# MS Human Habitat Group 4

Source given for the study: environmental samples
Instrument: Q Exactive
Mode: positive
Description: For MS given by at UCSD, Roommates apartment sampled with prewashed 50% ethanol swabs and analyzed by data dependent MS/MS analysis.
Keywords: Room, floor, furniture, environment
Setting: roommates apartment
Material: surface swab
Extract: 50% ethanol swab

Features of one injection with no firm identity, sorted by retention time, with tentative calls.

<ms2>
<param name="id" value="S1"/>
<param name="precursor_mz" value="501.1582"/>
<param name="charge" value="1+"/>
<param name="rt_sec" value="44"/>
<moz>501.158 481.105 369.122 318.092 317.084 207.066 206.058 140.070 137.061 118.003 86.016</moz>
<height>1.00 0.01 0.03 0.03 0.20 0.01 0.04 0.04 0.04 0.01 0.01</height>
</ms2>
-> Peaks explained: 317.084 C11H18NaO9+, 207.066 C11H11O4+. [M+Na]+ of C20H30O13; a weak lead is COc1cc(OC)c(OC2OC(COC3OCC(O)(CO)C3O)C(O)C(O)C2O)c(OC)c1 or something close to it. Confidence 0.51.

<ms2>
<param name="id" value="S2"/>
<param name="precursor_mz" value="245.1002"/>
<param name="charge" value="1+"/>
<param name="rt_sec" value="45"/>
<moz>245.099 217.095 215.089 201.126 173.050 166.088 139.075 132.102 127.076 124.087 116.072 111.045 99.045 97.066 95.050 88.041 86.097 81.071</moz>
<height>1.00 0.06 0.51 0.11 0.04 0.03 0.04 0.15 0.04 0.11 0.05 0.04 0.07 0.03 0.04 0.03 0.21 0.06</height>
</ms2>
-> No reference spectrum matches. Formula: undetermined. Mass differences fit CH2O to 215.089. Fragments with one fitting formula: 124.087 C6H10N3+, 86.097 C5H12N+. Commonly read as 86.097 (leucine or isoleucine immonium), though other structures fit.

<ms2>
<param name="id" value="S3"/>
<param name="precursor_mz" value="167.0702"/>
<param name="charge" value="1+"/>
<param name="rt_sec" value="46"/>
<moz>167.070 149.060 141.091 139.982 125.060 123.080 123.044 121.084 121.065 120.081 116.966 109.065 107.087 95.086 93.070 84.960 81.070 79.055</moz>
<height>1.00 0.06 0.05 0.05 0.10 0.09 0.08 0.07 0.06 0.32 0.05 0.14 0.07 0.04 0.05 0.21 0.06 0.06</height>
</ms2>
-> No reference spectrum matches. Formula: undetermined. Mass differences fit H2O to 149.060, C2H2O to 125.060, CH2O2 to 121.065, C3H2O3 to 81.070. Fragments with one fitting formula: 125.060 C7H9O2+, 123.044 C7H7O2+, 109.065 C7H9O+.

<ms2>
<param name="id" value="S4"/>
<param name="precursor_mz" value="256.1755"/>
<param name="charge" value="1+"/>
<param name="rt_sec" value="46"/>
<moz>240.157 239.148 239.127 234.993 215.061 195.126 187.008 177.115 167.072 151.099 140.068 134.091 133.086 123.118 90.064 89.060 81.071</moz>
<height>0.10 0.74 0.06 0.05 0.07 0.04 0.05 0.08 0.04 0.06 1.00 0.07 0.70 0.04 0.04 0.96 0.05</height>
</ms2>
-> The ion is C10H26NO6+. Another ion of the same compound would help confirm this. Confidence 0.95.

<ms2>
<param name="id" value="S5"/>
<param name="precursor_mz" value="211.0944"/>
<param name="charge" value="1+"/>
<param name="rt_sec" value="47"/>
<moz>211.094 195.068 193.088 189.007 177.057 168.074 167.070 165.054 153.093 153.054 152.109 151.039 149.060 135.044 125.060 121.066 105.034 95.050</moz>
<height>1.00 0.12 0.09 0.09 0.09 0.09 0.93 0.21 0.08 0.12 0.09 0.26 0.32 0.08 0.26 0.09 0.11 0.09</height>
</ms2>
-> Ion formula probably C9H16NaO4+. This spectrum alone may not be enough to confirm it.

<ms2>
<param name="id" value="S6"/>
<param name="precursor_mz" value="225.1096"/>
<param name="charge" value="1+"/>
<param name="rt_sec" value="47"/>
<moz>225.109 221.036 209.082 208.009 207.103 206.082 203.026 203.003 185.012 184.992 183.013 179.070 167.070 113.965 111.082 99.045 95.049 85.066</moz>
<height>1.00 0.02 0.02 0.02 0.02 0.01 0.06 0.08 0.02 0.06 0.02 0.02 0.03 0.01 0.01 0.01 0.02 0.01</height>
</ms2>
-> Ion formula probably C10H18NaO4+.

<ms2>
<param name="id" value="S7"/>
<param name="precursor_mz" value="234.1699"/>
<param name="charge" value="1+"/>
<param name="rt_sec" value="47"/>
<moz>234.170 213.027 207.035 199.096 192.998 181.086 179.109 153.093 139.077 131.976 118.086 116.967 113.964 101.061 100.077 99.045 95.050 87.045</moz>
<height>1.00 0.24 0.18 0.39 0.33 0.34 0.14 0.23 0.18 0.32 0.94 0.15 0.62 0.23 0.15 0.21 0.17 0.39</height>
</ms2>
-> Fragments: 118.086 C5H12NO2+, 87.045 C4H7O2+. Ion formula probably C11H24NO4+.

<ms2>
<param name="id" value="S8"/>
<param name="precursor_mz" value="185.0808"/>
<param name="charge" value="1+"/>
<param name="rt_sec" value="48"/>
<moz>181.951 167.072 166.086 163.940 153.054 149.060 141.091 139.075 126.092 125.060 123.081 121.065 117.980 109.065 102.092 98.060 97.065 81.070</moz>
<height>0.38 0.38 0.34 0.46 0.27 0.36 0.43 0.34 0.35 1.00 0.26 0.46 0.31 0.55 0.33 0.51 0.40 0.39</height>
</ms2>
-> C9H13O4+; most likely C9H12O4 as [M+H]+. No structure assigned. Confidence 0.79.
Candidates for C9H12O4 [M+H]+, with the chance of each: Vanylglycol, COc1cc(C(O)CO)ccc1O, p=15%; none of these, p=85%

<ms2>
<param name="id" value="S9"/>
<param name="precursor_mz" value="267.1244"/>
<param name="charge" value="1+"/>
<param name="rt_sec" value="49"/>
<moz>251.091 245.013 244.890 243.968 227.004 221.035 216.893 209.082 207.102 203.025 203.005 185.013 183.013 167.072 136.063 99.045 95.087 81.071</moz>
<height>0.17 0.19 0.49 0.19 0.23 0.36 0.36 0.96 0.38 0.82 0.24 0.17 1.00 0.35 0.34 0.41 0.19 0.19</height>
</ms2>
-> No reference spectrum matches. Formula: undetermined. Mass differences fit C2H4O2 to 207.102.

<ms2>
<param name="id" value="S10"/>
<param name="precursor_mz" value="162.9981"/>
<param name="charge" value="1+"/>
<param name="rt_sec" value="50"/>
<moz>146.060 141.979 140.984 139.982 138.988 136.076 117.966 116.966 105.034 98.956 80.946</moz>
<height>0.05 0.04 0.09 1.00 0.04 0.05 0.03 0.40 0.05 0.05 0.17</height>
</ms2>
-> Reads as inorganic or metal-containing ion. Confidence 0.80.

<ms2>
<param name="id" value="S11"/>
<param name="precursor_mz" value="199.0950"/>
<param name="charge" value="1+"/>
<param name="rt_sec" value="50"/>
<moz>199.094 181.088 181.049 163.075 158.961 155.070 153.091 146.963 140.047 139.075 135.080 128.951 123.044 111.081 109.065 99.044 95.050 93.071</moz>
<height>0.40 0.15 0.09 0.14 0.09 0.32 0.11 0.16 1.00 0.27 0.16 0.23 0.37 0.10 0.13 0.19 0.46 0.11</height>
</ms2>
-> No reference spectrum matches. Formula: undetermined. Mass differences fit 2 H2O to 163.075. Fragments with one fitting formula: 155.070 C8H11O3+, 123.044 C7H7O2+, 95.050 C6H7O+.

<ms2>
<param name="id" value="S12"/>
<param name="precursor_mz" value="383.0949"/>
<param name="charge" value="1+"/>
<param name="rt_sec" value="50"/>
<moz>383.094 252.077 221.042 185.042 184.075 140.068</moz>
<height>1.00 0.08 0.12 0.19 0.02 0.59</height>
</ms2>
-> The ion is C15H20NaO10+.

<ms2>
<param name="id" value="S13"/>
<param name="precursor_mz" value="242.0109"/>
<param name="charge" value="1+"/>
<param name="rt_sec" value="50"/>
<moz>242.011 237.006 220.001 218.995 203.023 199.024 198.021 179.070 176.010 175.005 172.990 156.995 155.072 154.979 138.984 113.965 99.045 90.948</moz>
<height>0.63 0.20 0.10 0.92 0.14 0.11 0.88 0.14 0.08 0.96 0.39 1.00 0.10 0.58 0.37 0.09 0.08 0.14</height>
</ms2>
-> Reads as iron adduct ion (FeC8H12NO4+). Confidence 0.91.

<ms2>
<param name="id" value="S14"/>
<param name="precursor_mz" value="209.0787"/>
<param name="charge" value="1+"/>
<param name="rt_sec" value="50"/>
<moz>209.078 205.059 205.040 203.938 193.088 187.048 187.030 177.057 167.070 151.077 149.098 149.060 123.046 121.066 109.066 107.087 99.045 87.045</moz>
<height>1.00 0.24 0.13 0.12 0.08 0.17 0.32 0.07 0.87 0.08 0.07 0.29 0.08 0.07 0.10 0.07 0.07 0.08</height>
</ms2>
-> C9H14NaO4+; most likely C9H14O4 as [M+Na]+. No structure assigned. This scan alone may not settle the call. Confidence 0.71.

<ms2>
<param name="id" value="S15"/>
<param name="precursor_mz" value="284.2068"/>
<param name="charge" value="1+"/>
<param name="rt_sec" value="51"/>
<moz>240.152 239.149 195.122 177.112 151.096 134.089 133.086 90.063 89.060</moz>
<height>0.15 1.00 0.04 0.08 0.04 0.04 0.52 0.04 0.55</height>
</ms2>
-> Fragment formulas: 239.149 C10H23O6+, 133.086 C6H13O3+, 89.060 C4H9O2+. Tentatively 3,6,9,12,15-Pentaoxaheptadecan-1-ol, CCOCCOCCOCCOCCOCCO (C12H26O6, [M+NH4]+). Confidence 0.55.
Candidates for C12H26O6 [M+NH4]+, with the chance of each: 3,6,9,12,15-Pentaoxaheptadecan-1-ol, CCOCCOCCOCCOCCOCCO, p=55%; none of these, p=45%
